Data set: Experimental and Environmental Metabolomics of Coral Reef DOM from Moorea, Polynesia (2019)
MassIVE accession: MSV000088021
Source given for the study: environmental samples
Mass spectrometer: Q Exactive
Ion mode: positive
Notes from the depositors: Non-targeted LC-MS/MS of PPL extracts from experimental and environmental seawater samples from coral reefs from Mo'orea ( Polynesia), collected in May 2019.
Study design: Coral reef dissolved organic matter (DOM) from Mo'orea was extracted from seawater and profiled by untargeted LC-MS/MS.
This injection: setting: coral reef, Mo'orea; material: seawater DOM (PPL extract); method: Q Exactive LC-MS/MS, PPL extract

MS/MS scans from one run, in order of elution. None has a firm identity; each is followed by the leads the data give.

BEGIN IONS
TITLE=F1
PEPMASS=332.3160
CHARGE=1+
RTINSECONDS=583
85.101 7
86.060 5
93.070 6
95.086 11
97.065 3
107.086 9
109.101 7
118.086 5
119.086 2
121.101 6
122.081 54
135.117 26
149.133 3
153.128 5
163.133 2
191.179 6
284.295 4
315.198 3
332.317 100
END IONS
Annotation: Ion formula probably C19H42NO3+. This scan alone may not settle the call. Estimated probability 0.69.
Assigned peaks: 85.101: C6H13+; 86.060: C4H8NO+; 93.070: C7H9+; 95.086: C7H11+; 97.065: C6H9O+; 107.086: C8H11+; 109.101: C8H13+; 118.086: C5H12NO2+; 121.101: C9H13+; 122.081: C4H12NO3+; 135.117: C10H15+ loss of C9H27NO3; 149.133: C11H17+ loss of C8H25NO3; 153.128: C10H17O+ loss of C9H25NO2; 284.295: C18H38NO+ loss of CH4O2; 332.317: precursor

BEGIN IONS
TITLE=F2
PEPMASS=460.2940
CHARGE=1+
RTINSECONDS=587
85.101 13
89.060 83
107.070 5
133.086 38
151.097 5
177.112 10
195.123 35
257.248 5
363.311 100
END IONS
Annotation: [M+NH4]+ of C20H42O8S; probably CCCCCCCCCCCCOCCOCCOCCOCCOS(=O)(=O)O or a near isomer. Class: Organic sulfuric acids and derivatives. Estimated probability 0.75.
Assigned peaks: 85.101: C6H13+; 89.060: C4H9O2+; 107.070: C4H11O3+; 133.086: C6H13O3+; 151.097: C6H15O4+; 177.112: C8H17O4+; 195.123: C8H19O5+; 257.248: C16H33O2+; 363.311: C20H43O5+ loss of H3NO3S
Ranked candidates for C20H42O8S [M+NH4]+: CCCCCCCCCCCCOCCOCCOCCOCCOS(=O)(=O)O 0.75; something else 0.25

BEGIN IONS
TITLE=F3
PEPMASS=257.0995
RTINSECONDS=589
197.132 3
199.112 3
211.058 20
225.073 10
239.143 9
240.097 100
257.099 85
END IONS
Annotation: Ion C16H17OS+, likely [M+H]+ of C16H16OS; structure open. Estimated probability 0.89.
Assigned peaks: 211.058: C14H11S+ loss of C2H6O; 225.073: C15H13S+ loss of CH4O; 240.097: C16H16S+•; 257.099: precursor
Ranked candidates for C16H16OS [M+H]+: 3-ethyl-8-methyl-6H-benzo[c]thiochromene 5-oxide, CCc1ccc2c(c1)S(=O)Cc1cc(C)ccc1-2 0.04; 2,9,9-trimethylthioxanthene 10-oxide, Cc1ccc2c(c1)C(C)(C)c1ccccc1S2=O 0.03; CCc1ccc2c(c1)S(=O)c1cc(CC)ccc1-2 (in silico) 0.03; something else 0.90

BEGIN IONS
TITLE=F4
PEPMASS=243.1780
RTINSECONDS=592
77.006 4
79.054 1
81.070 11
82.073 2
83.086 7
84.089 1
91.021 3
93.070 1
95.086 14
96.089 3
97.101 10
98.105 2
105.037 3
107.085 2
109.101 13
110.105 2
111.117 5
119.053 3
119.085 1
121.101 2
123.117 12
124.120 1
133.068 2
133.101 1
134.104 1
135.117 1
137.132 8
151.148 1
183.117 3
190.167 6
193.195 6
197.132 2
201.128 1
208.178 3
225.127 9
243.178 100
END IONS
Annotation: Ion C14H27OS+, likely [M+H]+ of C14H26OS; structure open. Estimated probability 0.76.
Assigned peaks: 77.006: C2H5OS+ loss of C12H22; 79.054: C6H7+ loss of C8H20OS; 81.070: C6H9+ loss of C8H18OS; 83.086: C6H11+ loss of C8H16OS; 91.021: C3H7OS+ loss of C11H20; 93.070: C7H9+ loss of C7H18OS; 95.086: C7H11+ loss of C7H16OS; 97.101: C7H13+ loss of C7H14OS; 105.037: C4H9OS+ loss of C10H18; 107.085: C8H11+ loss of C6H16OS; 109.101: C8H13+ loss of C6H14OS; 111.117: C8H15+ loss of C6H12OS; 119.053: C5H11OS+ loss of C9H16; 119.085: C9H11+ loss of C5H16OS; 121.101: C9H13+ loss of C5H14OS; 123.117: C9H15+ loss of C5H12OS; 133.068: C6H13OS+ loss of C8H14; 133.101: C10H13+ loss of C4H14OS; 135.117: C10H15+ loss of C4H12OS; 137.132: C10H17+ loss of C4H10OS; 151.148: C11H19+ loss of C3H8OS; 193.195: C14H25+ loss of H2OS; 243.178: precursor

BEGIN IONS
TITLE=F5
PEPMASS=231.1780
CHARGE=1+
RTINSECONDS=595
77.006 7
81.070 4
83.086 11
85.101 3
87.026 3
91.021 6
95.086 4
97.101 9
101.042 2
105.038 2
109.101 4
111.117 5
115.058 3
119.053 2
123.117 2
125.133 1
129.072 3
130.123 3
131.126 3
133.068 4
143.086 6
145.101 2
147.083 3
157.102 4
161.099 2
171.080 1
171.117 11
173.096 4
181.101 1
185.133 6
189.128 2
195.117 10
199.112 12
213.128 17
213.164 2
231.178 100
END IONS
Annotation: Ion C13H27OS+, likely [M+H]+ of C13H26OS; structure open. This scan alone may not settle the call. Estimated probability 0.90.
Assigned peaks: 77.006: C2H5OS+ loss of C11H22; 81.070: C6H9+ loss of C7H18OS; 83.086: C6H11+ loss of C7H16OS; 85.101: C6H13+ loss of C7H14OS; 87.026: C4H7S+ loss of C9H20O; 91.021: C3H7OS+ loss of C10H20; 95.086: C7H11+ loss of C6H16OS; 97.101: C7H13+ loss of C6H14OS; 101.042: C5H9S+ loss of C8H18O; 105.038: C4H9OS+ loss of C9H18; 109.101: C8H13+ loss of C5H14OS; 111.117: C8H15+ loss of C5H12OS; 115.058: C6H11S+ loss of C7H16O; 119.053: C5H11OS+ loss of C8H16; 123.117: C9H15+ loss of C4H12OS; 125.133: C9H17+ loss of C4H10OS; 129.072: C7H13S+ loss of C6H14O; 133.068: C6H13OS+ loss of C7H14; 147.083: C7H15OS+ loss of C6H12; 161.099: C8H17OS+ loss of C5H10; 231.178: precursor

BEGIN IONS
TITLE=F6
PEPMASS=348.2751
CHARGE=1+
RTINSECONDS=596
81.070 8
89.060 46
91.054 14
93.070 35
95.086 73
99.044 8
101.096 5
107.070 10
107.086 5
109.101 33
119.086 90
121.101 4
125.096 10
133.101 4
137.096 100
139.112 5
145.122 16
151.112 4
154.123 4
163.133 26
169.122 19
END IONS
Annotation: Ion formula probably C18H38NO5+. This ion alone may not settle the call. Estimated probability 0.79.
Assigned peaks: 81.070: C6H9+; 91.054: C7H7+; 93.070: C7H9+; 95.086: C7H11+; 99.044: C5H7O2+; 101.096: C6H13O+; 107.070: C4H11O3+; 107.086: C8H11+; 109.101: C8H13+; 119.086: C9H11+; 121.101: C9H13+; 125.096: C8H13O+; 137.096: C9H13O+; 139.112: C9H15O+; 145.122: C8H17O2+; 151.112: C10H15O+ loss of C8H23NO4; 154.123: C9H16NO+ loss of C9H22O4; 163.133: C8H19O3+ loss of C10H19NO2; 169.122: C10H17O2+ loss of C8H21NO3

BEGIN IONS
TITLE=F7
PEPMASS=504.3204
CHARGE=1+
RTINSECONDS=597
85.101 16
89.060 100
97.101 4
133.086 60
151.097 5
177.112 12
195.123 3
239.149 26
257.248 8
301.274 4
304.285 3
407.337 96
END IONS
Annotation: [M+NH4]+ of C22H46O9S; probably C12-alkyl-5-ethoxy-sulfate, CCCCCCCCCCCCOCCOCCOCCOCCOCCOS(=O)(=O)O or a near isomer. Class: Organic sulfuric acids and derivatives. Estimated probability 0.74.
Assigned peaks: 85.101: C6H13+; 89.060: C4H9O2+; 97.101: C7H13+; 133.086: C6H13O3+; 151.097: C6H15O4+; 177.112: C8H17O4+; 239.149: C10H23O6+; 257.248: C16H33O2+; 407.337: C22H47O6+ loss of H3NO3S
Ranked candidates for C22H46O9S [M+NH4]+: C12-alkyl-5-ethoxy-sulfate, CCCCCCCCCCCCOCCOCCOCCOCCOCCOS(=O)(=O)O 0.74; something else 0.26

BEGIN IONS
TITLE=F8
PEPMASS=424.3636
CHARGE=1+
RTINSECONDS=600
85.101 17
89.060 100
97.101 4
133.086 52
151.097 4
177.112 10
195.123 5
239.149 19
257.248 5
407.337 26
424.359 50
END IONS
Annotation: Precursor loses NH3 to 407.337. By mass alone: 133.086 C6H13O3+, 89.060 C4H9O2+, 85.101 C6H13+. Commonly read as 133.086 (polyethylene glycol unit), 89.060 (polyethylene glycol unit), though other structures fit. Formula: undetermined. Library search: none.

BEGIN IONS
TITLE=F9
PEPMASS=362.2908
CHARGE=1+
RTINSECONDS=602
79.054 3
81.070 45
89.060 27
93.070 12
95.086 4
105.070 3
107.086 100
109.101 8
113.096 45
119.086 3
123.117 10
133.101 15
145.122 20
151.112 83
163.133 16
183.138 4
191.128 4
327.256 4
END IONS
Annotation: Ion formula probably C19H40NO5+. Estimated probability 0.65.
Assigned peaks: 81.070: C6H9+; 93.070: C7H9+; 95.086: C7H11+; 107.086: C8H11+; 109.101: C8H13+; 113.096: C7H13O+; 123.117: C9H15+; 133.101: C10H13+; 145.122: C8H17O2+; 151.112: C10H15O+; 163.133: C8H19O3+ loss of C11H21NO2; 183.138: C11H19O2+ loss of C8H21NO3

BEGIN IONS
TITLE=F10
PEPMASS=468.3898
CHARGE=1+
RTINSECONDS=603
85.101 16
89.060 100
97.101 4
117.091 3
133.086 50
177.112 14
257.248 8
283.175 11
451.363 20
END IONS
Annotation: Ion C24H54NO7+, likely [M+NH4]+ of C24H50O7; structure open. Class: Organooxygen compounds. Estimated probability 0.82.
Assigned peaks: 85.101: C6H13+; 97.101: C7H13+; 257.248: C16H33O2+; 283.175: C12H27O7+ loss of C12H27N; 451.363: C24H51O7+ loss of NH3
Ranked candidates for C24H50O7 [M+NH4]+: Hexaethylene glycol monododecyl ether, CCCCCCCCCCCCOCCOCCOCCOCCOCCOCCO 0.38; CCCCCCCCCCC(C)OCCOCCOCCOCCOCCOCCO (in silico) 0.05; something else 0.57

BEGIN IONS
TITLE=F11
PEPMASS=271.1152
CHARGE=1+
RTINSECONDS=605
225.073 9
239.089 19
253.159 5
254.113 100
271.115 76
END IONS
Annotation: Precursor loses CH4O to 239.089. Ranked ion formulas (unconfirmed): C17H19OS+ (82% of fragment height); C11H20NaO6+ (56% of fragment height). Assuming C17H19OS+: peaks explained: 239.089 C16H15S+, 225.073 C15H13S+. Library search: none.

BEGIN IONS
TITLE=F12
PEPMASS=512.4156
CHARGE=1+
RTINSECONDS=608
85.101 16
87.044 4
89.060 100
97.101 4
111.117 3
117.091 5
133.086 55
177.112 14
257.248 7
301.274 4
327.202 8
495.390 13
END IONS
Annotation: [M+NH4]+ of C26H54O8; probably Dodecylheptaglycol, CCCCCCCCCCCCOCCOCCOCCOCCOCCOCCOCCO or a near isomer. Class: Organooxygen compounds. Estimated probability 0.70.
Assigned peaks: 85.101: C6H13+; 89.060: C4H9O2+; 97.101: C7H13+; 117.091: C6H13O2+; 133.086: C6H13O3+; 177.112: C8H17O4+; 257.248: C16H33O2+; 327.202: C14H31O8+ loss of C12H27N; 495.390: C26H55O8+ loss of NH3
Ranked candidates for C26H54O8 [M+NH4]+: Dodecylheptaglycol, CCCCCCCCCCCCOCCOCCOCCOCCOCCOCCOCCO 0.70; something else 0.30

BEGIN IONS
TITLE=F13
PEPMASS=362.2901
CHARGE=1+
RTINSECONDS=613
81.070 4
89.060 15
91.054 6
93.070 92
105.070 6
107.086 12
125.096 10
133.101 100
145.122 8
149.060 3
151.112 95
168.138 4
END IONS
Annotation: Ion C19H40NO5+, likely [M+NH4]+ of C19H36O5; structure open. Estimated probability 0.75.
Assigned peaks: 81.070: C6H9+; 91.054: C7H7+; 93.070: C7H9+; 105.070: C8H9+; 107.086: C8H11+; 125.096: C8H13O+; 133.101: C10H13+; 145.122: C8H17O2+; 151.112: C10H15O+; 168.138: C10H18NO+ loss of C9H22O4

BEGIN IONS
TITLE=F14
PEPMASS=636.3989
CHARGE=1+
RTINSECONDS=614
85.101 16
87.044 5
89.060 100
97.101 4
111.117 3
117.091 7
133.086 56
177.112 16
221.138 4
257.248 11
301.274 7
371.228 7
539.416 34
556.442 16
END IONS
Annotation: [M+NH4]+ of C28H58O12S; probably CCCCCCCCCCCCOCCOCCOCCOCCOCCOCCOCCOCCOS(=O)(=O)O or a near isomer. Estimated probability 0.72.
Assigned peaks: 85.101: C6H13+; 87.044: C4H7O2+; 89.060: C4H9O2+; 97.101: C7H13+; 117.091: C6H13O2+; 133.086: C6H13O3+; 177.112: C8H17O4+; 221.138: C10H21O5+; 257.248: C16H33O2+; 301.274: C18H37O3+; 371.228: C16H35O9+; 539.416: C28H59O9+ loss of H3NO3S
Ranked candidates for C28H58O12S [M+NH4]+: CCCCCCCCCCCCOCCOCCOCCOCCOCCOCCOCCOCCOS(=O)(=O)O 0.72; something else 0.28

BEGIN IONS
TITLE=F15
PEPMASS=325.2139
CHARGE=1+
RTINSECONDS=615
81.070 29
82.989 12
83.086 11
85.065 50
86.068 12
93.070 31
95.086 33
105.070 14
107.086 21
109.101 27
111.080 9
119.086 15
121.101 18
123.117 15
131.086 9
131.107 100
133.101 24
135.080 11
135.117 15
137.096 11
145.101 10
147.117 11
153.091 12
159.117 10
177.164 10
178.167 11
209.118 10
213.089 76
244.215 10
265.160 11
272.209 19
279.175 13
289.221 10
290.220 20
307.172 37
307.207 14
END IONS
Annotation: By mass alone: 159.117 C12H15+, 153.091 C9H13O2+, 147.117 C11H15+, 145.101 C11H13+, 137.096 C9H13O+, 135.117 C10H15+, 135.080 C9H11O+, 133.101 C10H13+, 131.107 C7H15O2+, 123.117 C9H15+, 121.101 C9H13+, 119.086 C9H11+, 111.080 C7H11O+, 109.101 C8H13+, 107.086 C8H11+, 105.070 C8H9+, 95.086 C7H11+, 93.070 C7H9+, 85.065 C5H9O+, 83.086 C6H11+, 81.070 C6H9+. Ranked ion formulas (unconfirmed): C15H34O5P+ (75% of fragment height). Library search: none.

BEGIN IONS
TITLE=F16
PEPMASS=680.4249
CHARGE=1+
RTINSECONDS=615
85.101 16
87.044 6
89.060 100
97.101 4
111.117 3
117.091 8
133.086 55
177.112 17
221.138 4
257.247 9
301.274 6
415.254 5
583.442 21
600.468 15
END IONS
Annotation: Tentatively CCCCCCCCCCCCOCCOCCOCCOCCOCCOCCOCCOCCOCCOS(=O)(=O)O or a related isomer (C30H62O13S, [M+NH4]+). Class: Organic sulfuric acids and derivatives. Estimated probability 0.55.
Assigned peaks: 85.101: C6H13+; 87.044: C4H7O2+; 89.060: C4H9O2+; 97.101: C7H13+; 117.091: C6H13O2+; 133.086: C6H13O3+; 177.112: C8H17O4+; 257.247: C16H33O2+; 301.274: C18H37O3+; 415.254: C18H39O10+; 583.442: C30H63O10+ loss of H3NO3S
Ranked candidates for C30H62O13S [M+NH4]+: CCCCCCCCCCCCOCCOCCOCCOCCOCCOCCOCCOCCOCCOS(=O)(=O)O 0.55; something else 0.45
